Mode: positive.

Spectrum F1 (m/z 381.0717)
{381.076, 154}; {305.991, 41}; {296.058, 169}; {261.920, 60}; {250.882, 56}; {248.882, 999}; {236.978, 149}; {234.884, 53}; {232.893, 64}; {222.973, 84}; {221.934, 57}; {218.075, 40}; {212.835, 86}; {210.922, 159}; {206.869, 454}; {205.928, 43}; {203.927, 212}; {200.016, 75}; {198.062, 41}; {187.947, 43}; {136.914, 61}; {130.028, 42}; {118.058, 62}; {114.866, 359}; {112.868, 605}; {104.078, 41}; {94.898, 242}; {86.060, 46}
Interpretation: Reads as inorganic or metal-containing ion. RT 15 s.

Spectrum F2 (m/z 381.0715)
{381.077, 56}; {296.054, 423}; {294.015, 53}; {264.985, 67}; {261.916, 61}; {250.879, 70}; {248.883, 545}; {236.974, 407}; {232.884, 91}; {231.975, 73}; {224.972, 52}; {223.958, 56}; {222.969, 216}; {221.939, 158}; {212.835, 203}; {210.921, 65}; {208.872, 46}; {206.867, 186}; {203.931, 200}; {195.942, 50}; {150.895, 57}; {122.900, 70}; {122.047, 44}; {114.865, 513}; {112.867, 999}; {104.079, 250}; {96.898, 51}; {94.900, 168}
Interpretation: Reads as inorganic or metal-containing ion. A better scan would help confirm this. RT 18 s.

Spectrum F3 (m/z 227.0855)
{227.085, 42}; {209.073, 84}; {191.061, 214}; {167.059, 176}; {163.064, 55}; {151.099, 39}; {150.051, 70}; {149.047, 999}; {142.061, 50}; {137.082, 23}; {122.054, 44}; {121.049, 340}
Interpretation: Reads as siloxane background ion. RT 27 s.

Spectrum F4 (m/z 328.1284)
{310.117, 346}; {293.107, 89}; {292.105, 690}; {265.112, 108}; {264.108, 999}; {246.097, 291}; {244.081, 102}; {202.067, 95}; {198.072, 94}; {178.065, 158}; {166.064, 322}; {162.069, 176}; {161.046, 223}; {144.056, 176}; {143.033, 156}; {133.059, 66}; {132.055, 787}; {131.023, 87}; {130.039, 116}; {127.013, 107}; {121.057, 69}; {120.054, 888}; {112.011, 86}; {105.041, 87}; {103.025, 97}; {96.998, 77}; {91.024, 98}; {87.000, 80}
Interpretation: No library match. No formula scored well. Precursor loses H2O to 310.117. By mass alone: 132.055 C7H6N3+. RT 32 s.

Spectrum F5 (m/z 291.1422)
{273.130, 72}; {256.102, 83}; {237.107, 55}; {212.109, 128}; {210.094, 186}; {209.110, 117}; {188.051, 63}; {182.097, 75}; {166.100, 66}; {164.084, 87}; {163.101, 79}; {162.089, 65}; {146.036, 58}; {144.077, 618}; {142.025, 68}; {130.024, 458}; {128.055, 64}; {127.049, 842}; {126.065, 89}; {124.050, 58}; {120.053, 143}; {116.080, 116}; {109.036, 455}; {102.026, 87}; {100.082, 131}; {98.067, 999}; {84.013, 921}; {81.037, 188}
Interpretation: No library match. No formula scored well. By mass alone: 126.065 C5H8N3O+, 124.050 C5H6N3O+. RT 32 s.

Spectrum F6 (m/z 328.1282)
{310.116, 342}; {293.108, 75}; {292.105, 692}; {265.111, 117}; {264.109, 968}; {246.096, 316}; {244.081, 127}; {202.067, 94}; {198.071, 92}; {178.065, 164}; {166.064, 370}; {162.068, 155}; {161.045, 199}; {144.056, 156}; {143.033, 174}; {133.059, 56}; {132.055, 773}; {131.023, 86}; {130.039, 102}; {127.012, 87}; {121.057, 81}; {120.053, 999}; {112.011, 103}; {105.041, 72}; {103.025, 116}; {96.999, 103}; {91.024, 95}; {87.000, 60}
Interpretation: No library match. No formula scored well. Precursor loses H2O to 310.116. By mass alone: 132.055 C7H6N3+. RT 33 s.

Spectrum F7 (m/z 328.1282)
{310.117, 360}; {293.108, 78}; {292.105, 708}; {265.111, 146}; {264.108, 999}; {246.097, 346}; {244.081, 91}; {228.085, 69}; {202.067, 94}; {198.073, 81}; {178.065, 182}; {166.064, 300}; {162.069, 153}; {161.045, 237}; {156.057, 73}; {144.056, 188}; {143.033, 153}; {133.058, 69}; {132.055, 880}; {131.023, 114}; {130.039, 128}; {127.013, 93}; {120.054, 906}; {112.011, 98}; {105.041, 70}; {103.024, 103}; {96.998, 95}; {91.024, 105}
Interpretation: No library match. No formula scored well. Precursor loses H2O to 310.117. By mass alone: 132.055 C7H6N3+. RT 35 s.

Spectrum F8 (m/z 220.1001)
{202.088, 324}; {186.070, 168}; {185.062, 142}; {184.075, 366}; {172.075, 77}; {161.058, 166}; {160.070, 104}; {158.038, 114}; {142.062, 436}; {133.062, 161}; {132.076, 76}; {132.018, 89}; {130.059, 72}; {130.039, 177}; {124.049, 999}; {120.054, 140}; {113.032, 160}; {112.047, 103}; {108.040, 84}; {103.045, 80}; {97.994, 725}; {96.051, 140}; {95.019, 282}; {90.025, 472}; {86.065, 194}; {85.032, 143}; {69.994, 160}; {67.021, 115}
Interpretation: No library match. No formula scored well. Precursor loses H2O to 202.088, H2O + NH3 to 185.062. RT 37 s.

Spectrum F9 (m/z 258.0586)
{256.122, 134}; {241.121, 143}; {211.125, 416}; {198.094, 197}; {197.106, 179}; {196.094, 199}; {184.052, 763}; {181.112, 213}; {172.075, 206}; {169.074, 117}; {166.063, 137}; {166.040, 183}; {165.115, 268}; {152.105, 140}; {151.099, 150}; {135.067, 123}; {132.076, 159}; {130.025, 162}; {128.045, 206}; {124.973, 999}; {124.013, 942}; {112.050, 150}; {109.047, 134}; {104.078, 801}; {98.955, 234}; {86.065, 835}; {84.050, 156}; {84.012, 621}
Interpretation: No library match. No formula scored well. By mass alone: 112.050 C4H6N3O+. RT 38 s.

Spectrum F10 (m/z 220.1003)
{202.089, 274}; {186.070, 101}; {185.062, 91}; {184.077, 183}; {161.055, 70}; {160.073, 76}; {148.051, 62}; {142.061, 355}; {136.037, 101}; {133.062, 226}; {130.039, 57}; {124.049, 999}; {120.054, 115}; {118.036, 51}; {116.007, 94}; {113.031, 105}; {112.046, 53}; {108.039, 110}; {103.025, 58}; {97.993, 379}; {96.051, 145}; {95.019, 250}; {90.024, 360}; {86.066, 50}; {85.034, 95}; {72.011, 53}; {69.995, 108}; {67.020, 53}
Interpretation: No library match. No formula scored well. Precursor loses H2O to 202.089. RT 41 s.

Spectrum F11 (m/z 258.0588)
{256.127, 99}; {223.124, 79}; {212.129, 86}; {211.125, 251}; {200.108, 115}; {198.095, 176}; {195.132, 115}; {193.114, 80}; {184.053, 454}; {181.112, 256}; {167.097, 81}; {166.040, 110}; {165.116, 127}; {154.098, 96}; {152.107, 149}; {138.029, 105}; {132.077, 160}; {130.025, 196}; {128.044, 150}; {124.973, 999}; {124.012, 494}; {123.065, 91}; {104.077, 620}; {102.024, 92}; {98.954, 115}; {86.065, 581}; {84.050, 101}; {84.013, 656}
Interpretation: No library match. No formula scored well. By mass alone: 138.029 C5H4N3O2+. RT 41 s.

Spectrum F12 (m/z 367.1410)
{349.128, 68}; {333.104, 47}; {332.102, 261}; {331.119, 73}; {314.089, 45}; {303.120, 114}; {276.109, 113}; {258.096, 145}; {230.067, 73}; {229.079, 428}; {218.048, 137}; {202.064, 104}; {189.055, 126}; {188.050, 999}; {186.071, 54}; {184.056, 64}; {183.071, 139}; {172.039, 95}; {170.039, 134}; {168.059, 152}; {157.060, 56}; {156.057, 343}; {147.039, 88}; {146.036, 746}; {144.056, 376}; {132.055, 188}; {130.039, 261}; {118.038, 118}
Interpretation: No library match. No formula scored well. Precursor loses H2O + NH3 to 332.102. By mass alone: 130.039 C7H4N3+. RT 41 s.

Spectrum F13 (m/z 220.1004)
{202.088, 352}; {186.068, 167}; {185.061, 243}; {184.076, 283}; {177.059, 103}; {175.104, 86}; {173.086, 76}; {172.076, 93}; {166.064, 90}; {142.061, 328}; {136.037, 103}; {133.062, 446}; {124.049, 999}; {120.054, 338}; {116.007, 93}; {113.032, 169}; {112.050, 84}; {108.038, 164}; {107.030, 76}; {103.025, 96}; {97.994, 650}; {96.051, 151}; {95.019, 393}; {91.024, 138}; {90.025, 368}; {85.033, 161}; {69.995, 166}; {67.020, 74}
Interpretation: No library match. No formula scored well. Precursor loses H2O to 202.088. RT 42 s.

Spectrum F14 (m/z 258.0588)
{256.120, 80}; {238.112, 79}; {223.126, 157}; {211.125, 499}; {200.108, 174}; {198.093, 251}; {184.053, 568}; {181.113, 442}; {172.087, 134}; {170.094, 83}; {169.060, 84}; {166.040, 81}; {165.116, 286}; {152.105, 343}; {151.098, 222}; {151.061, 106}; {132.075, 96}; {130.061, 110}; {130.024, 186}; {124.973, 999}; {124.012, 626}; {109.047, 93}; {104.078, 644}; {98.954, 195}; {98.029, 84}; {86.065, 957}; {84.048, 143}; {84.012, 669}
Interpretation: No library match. No formula scored well. RT 43 s.

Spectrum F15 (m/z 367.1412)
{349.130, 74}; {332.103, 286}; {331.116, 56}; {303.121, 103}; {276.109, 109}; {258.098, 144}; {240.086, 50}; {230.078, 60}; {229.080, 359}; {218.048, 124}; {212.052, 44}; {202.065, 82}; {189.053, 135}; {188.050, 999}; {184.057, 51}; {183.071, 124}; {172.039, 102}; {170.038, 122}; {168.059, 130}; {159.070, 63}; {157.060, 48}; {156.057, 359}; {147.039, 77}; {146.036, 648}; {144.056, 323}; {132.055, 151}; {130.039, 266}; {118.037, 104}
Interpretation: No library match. No formula scored well. Precursor loses H2O + NH3 to 332.103. By mass alone: 132.055 C7H6N3+, 130.039 C7H4N3+. RT 44 s.

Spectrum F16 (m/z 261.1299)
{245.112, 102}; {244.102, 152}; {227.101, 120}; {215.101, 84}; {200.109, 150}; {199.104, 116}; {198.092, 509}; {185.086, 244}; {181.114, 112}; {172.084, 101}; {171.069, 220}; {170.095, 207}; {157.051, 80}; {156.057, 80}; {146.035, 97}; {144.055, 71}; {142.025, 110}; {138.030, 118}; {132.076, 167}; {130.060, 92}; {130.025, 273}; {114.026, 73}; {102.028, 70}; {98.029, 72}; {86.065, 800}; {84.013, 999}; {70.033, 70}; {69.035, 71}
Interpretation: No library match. No formula scored well. Precursor loses NH3 to 244.102. RT 46 s.

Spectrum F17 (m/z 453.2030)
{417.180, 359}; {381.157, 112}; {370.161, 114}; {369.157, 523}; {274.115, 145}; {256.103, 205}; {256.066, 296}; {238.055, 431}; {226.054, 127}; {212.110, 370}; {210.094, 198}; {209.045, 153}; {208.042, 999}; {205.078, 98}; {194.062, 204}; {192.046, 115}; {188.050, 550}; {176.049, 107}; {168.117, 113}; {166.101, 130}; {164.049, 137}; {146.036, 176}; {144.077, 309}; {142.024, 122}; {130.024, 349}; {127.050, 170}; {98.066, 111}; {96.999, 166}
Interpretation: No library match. Tentative formulas, best first: C17H33N4O8S+ (96% of fragment height). Precursor loses 2 H2O to 417.180. By mass alone: 127.050 C5H7N2O2+. RT 47 s.

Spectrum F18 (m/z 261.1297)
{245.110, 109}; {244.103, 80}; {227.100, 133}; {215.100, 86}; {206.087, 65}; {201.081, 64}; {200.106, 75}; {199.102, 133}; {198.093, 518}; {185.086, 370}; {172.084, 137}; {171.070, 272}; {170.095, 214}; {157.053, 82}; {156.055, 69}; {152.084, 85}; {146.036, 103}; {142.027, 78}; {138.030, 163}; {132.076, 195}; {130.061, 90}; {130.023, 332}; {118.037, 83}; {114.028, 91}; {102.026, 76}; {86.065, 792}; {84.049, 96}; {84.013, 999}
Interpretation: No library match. No formula scored well. RT 49 s.

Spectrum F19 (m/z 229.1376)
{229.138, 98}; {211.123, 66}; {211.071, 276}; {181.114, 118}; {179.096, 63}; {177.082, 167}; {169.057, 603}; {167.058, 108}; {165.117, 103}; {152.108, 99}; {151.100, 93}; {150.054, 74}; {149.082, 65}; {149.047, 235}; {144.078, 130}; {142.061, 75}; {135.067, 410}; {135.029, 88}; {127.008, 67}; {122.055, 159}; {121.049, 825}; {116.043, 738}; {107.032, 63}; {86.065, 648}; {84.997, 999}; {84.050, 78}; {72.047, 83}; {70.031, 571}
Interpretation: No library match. No formula scored well. By mass alone: 152.108 C9H14NO+. RT 49 s.

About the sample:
Sample origin: Amanita protecta
Instrument: impact HD
Material: mushroom fruiting body tissue
Setting: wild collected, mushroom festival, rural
Extract: methanol
Study: Mount Pisgah Mushrooms 2019 Samples
Tags: Mushrooms, Mount Pisgah
